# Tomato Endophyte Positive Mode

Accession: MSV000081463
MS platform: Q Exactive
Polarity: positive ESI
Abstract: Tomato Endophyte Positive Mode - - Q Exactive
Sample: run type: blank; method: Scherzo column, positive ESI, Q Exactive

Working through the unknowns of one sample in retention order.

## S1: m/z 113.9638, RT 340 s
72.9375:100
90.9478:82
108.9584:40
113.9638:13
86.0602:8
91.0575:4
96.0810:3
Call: Reads as iron adduct ion (FeC2H4NO+).

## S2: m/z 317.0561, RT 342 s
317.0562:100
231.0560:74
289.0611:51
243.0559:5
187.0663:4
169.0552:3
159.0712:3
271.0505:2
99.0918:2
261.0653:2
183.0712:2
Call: Ranked ion formulas (unconfirmed): C13H14N2NaO4S+ (score 0.15, explains 94%); C10H13N4O6S+ (score 0.13, explains 100%). Mass differences fit CO to 289.0611, C3H2O3 to 231.0560.

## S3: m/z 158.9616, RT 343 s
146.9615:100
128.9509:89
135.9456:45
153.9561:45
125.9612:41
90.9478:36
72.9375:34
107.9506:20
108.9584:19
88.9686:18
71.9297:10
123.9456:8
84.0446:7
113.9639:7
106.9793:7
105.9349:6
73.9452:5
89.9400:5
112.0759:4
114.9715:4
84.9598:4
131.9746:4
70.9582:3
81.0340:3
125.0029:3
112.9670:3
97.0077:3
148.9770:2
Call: Reads as inorganic or metal-containing ion.

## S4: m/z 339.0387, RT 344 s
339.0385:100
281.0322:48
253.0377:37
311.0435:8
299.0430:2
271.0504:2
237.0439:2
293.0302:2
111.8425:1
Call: Reads as metal adduct ion.

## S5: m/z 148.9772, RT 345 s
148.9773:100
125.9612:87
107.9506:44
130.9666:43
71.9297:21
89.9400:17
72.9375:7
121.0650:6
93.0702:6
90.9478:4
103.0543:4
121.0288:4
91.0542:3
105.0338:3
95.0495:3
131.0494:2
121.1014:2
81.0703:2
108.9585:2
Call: Reads as iron adduct ion (FeC2H7NO3+).

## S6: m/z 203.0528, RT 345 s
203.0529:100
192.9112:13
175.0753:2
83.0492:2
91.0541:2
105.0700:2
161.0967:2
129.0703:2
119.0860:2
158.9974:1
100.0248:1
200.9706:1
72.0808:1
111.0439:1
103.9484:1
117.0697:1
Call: Tentative composition C6H12NaO6+. Another ion of the same compound would help confirm this.

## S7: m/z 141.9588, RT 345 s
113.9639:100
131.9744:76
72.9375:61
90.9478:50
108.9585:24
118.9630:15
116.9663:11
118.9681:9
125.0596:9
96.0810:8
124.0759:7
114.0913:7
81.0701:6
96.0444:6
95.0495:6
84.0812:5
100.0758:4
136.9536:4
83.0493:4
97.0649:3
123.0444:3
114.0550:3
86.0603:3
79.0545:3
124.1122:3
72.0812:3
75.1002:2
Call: Reads as inorganic or metal-containing ion.

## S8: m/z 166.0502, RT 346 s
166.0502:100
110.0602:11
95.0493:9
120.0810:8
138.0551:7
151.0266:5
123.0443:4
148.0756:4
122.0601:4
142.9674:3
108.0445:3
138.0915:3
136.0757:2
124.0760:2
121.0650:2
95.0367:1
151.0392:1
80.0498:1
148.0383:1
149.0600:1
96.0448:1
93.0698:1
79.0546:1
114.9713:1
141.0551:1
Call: Ion C8H8NO3+, likely [M+H]+ of C8H7NO3; structure open.
Possible structures for C8H7NO3 [M+H]+ (probability): Coixol, COc1ccc2nc(O)oc2c1: 0.45 | 5-methoxy-3H-1,3-benzoxazol-2-one, COc1ccc2oc(=O)[nH]c2c1: 0.11 | something else: 0.44
Annotated peaks: 79.0546 = C6H7+ (C2HNO3 lost) | 80.0498 = C5H6N+ (C3H2O3 lost) | 95.0367 = C5H5NO+• | 95.0493 = C6H7O+ (C2HNO2 lost) | 96.0448 = C5H6NO+ (C3H2O2 lost) | 108.0445 = C6H6NO+ (C2H2O2 lost) | 110.0602 = C6H8NO+ (C2O2 lost) | 122.0601 = C7H8NO+ (CO2 lost) | 123.0443 = C7H7O2+ (HNCO lost) | 138.0551 = C7H8NO2+ (CO lost) | 151.0266 = C7H5NO3+• | 166.0502 = precursor
